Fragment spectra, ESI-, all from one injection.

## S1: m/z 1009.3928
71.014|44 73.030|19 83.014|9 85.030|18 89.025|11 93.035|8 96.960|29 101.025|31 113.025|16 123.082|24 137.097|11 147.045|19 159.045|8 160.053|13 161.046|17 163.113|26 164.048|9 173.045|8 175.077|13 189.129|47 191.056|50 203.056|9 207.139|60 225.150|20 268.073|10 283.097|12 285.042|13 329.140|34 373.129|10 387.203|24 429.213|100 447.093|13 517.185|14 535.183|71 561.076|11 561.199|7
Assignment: By mass alone: 163.113 C11H15O-, 123.082 C8H11O-, 113.025 C5H5O3-, 101.025 C4H5O3-, 93.035 C6H5O-, 89.025 C3H5O3-, 85.030 C4H5O2-, 83.014 C4H3O2-, 73.030 C3H5O2-, 71.014 C3H3O2-. Commonly read as 113.025 (hexuronic acid or hexose fragment), though other structures fit. Energy setting: 27.5.

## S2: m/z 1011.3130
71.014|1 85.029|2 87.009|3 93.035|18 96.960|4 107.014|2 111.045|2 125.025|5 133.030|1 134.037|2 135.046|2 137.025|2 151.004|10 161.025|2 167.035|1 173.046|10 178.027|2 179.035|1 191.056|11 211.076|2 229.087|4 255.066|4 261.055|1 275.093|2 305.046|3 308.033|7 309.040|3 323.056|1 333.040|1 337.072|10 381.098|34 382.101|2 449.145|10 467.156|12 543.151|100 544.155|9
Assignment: By mass alone: 125.025 C6H5O3-, 93.035 C6H5O-. Commonly read as 93.035 (phenolate), though other structures fit. Energy setting: 27.5.

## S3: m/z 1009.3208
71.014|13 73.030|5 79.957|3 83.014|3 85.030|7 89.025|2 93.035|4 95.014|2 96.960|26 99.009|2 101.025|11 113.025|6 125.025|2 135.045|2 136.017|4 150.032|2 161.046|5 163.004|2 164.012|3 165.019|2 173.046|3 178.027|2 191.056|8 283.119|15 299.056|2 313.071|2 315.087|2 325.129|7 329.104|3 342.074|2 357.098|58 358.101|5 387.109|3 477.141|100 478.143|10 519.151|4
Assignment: By mass alone: 161.046 C6H9O5-, 113.025 C5H5O3-, 101.025 C4H5O3-, 85.030 C4H5O2-, 71.014 C3H3O2-. Energy setting: 27.5.

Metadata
Study organism: Juncus setchuensis
Acquired on: Q Exactive
Project: Reference metabolome of Juncus setchuensis, several tissues, redundant spectra removed
